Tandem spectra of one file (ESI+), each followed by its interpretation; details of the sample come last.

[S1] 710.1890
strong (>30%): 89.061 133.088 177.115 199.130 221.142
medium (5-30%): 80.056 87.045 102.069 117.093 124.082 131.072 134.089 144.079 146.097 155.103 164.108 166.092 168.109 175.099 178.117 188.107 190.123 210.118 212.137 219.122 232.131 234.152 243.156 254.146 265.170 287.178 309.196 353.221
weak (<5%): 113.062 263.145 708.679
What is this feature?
Fragments with one fitting formula: 164.108 C10H14NO+, 146.097 C10H12N+, 89.061 C4H9O2+, 87.045 C4H7O2+. No confident formula. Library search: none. Eluted at 4.2 min.

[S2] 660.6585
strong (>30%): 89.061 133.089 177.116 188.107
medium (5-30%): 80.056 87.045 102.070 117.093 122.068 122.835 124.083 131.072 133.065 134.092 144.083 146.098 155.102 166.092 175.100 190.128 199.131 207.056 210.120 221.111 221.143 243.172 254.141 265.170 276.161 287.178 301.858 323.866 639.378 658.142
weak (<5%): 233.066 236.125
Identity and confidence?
Fragments with one fitting formula: 146.098 C10H12N+, 87.045 C4H7O2+. No confident formula. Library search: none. Eluted at 4.1 min.

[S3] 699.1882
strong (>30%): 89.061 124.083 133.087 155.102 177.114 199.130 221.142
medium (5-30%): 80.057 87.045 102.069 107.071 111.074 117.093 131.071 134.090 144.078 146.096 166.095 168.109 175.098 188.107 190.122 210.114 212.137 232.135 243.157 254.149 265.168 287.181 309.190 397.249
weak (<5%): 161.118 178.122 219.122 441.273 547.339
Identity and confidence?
Fragments with one fitting formula: 131.071 C6H11O3+, 107.071 C4H11O3+, 89.061 C4H9O2+, 87.045 C4H7O2+. No confident formula. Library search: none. Eluted at 4.2 min.

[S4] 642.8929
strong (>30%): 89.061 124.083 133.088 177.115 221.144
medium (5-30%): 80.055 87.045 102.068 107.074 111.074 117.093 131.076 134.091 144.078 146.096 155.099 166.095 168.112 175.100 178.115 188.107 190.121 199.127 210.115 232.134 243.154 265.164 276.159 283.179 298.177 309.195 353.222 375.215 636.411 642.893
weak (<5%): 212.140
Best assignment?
Fragments with one fitting formula: 89.061 C4H9O2+, 87.045 C4H7O2+. No confident formula. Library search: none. Eluted at 4.1 min.

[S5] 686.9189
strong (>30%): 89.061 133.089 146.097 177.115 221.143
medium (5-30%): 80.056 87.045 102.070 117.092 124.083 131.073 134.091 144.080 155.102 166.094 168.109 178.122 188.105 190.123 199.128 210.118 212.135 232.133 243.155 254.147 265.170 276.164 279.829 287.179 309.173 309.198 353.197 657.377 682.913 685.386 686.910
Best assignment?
Fragments with one fitting formula: 146.097 C10H12N+, 117.092 C6H13O2+, 89.061 C4H9O2+, 87.045 C4H7O2+. No confident formula. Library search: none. Eluted at 4.1 min.

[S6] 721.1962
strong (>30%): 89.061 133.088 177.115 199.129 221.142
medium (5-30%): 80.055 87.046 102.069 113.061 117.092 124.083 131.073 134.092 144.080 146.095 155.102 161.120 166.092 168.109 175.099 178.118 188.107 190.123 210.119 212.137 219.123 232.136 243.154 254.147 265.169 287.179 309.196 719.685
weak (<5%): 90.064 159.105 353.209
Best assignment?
Fragments with one fitting formula: 117.092 C6H13O2+, 113.061 C6H9O2+, 89.061 C4H9O2+. No confident formula. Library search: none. Eluted at 4.2 min.

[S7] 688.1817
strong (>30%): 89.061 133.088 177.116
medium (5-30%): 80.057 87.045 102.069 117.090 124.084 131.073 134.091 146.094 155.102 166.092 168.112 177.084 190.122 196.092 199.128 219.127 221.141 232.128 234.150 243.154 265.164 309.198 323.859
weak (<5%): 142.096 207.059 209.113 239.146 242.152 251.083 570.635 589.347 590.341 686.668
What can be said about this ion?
Fragments with one fitting formula: 89.061 C4H9O2+, 87.045 C4H7O2+. No confident formula. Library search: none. Eluted at 4.2 min.

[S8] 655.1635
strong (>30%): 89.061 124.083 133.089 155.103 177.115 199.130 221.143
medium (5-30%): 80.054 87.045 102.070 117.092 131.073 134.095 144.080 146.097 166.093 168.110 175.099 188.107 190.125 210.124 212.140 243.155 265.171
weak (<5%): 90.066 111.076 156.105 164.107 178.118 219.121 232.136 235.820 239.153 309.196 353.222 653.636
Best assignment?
Fragments with one fitting formula: 146.097 C10H12N+, 87.045 C4H7O2+. No confident formula. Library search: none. Eluted at 4.1 min.

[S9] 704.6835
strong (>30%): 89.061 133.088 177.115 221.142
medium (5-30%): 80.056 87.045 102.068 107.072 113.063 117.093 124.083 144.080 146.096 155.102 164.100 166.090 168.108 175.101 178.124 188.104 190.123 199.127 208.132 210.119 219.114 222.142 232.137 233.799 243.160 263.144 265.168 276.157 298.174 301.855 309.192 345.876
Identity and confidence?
Fragments with one fitting formula: 89.061 C4H9O2+, 87.045 C4H7O2+. No confident formula. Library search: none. Eluted at 4.2 min.

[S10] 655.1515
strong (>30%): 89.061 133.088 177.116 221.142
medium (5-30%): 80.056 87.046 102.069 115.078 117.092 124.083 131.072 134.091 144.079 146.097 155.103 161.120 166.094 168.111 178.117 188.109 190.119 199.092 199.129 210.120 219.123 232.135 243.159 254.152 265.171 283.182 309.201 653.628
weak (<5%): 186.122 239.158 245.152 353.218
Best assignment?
Fragments with one fitting formula: 146.097 C10H12N+, 117.092 C6H13O2+. No confident formula. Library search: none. Eluted at 4.1 min.

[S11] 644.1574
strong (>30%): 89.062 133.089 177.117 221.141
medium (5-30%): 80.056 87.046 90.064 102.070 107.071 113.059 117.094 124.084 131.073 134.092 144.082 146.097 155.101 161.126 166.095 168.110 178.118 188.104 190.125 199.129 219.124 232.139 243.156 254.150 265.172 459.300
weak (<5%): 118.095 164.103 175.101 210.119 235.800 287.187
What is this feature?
Fragments with one fitting formula: 146.097 C10H12N+, 144.082 C10H10N+. No confident formula. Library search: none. Eluted at 4.1 min.

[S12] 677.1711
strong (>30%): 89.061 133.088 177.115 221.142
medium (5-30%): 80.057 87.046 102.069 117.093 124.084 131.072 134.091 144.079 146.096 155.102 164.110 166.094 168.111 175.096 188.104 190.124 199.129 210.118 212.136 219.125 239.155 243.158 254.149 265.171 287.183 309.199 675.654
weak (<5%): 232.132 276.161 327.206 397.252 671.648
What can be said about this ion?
Fragments with one fitting formula: 146.096 C10H12N+, 89.061 C4H9O2+. No confident formula. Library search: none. Eluted at 4.1 min.

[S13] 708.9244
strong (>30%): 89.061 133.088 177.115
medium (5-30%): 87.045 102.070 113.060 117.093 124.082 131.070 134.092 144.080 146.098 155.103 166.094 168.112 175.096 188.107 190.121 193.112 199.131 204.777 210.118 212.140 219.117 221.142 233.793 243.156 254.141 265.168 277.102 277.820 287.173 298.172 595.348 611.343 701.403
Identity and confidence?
Fragments with one fitting formula: 89.061 C4H9O2+, 87.045 C4H7O2+. No confident formula. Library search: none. Eluted at 4.1 min.

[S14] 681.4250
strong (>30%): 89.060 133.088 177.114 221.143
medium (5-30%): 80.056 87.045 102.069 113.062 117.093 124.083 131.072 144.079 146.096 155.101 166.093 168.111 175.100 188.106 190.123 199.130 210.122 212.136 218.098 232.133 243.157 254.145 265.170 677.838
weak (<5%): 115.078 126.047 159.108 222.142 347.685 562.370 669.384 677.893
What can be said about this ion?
Fragments with one fitting formula: 146.096 C10H12N+, 89.060 C4H9O2+, 87.045 C4H7O2+. No confident formula. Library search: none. Eluted at 4.1 min.

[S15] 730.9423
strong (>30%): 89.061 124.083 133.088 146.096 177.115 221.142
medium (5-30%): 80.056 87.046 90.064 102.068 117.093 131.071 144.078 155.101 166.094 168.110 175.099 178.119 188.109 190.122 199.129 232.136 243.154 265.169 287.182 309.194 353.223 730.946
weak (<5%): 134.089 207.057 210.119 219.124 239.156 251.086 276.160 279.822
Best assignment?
Fragments with one fitting formula: 146.096 C10H12N+, 89.061 C4H9O2+. No confident formula. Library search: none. Eluted at 4.2 min.

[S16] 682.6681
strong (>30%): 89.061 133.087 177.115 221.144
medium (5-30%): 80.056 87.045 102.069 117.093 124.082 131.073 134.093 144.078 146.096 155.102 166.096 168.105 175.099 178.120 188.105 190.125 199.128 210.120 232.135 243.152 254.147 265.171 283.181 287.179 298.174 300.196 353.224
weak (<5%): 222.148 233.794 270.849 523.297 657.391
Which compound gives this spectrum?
Fragments with one fitting formula: 89.061 C4H9O2+, 87.045 C4H7O2+. No confident formula. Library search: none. Eluted at 4.1 min.

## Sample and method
Species: Homo sapiens
Instrument: impact
Clinical group: healthy
Time: day 2
Extract: ethanol-water (9:1)
Material: feces
Method: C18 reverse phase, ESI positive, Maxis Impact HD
Title: Malawi Legume Study
Keywords: Stool, metabolomics
Repository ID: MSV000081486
